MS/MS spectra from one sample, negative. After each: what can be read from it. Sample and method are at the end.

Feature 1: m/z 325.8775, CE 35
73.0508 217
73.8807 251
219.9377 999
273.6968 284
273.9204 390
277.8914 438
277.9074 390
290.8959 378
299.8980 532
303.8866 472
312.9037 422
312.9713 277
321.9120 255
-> Likely inorganic or metal-containing ion. It comes off at 1059 s.

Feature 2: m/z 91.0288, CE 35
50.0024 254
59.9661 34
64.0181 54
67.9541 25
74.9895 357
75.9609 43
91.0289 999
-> Small ions: 64.0181 C4H2N-. The spectrum may be mixed. It comes off at 1061 s.

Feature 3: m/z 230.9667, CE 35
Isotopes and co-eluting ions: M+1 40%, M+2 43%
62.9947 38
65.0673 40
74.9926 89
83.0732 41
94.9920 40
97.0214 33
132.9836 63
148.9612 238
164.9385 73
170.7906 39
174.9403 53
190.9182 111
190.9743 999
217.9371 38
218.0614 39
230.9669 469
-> Likely inorganic or metal-containing ion. This scan alone may not settle the call. It comes off at 1064 s.

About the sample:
Mass spectrometer: Q Exactive
Run type: standard
Method: HILIC negative mode DDA
Material: standard mix of compounds in water
Sample: sample source: Standards; chromatography: HILIC; SeQuant ZIC- pHILIC (150 x 2.1mm,5um)
Data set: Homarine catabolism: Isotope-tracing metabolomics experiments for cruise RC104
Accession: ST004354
